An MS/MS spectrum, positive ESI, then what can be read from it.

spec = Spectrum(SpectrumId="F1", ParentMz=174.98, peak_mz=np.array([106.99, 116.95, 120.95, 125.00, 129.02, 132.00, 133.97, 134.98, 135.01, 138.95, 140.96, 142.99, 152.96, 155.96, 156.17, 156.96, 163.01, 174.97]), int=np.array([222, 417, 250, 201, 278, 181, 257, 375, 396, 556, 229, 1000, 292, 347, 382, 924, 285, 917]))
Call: Likely inorganic or metal-containing ion. RT 22.7 min.

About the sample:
Mass spectrometer: maXis
Material: plant feed
Run type: medium control
Dose: 2 mg per 100 uL
Title: Autism MIA mouse model 20140808
Keywords: proteomics
